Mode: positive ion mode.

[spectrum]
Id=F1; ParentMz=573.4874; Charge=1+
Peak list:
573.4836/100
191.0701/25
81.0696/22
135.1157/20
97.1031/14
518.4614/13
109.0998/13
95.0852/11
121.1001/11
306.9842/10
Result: Small ions: 95.0852 C7H11+, 81.0696 C6H9+.

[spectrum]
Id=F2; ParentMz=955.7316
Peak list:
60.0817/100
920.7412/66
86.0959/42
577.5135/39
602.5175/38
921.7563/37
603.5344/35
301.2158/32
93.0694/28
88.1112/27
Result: Small ions: 93.0694 C7H9+, 88.1112 C5H14N+, 86.0959 C5H12N+, 60.0817 C3H10N+. Often a marker: 86.0959 (leucine or isoleucine immonium); isomers are possible.

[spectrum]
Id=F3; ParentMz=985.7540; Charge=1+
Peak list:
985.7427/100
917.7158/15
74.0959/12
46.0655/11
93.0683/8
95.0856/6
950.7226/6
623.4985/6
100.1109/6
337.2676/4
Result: Small ions: 100.1109 C6H14N+, 95.0856 C7H11+, 74.0959 C4H12N+, 46.0655 C2H8N+.

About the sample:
Organism or sample type: Homo sapiens
Mass spectrometer: 6545 Q-TOF LC/MS
Dataset: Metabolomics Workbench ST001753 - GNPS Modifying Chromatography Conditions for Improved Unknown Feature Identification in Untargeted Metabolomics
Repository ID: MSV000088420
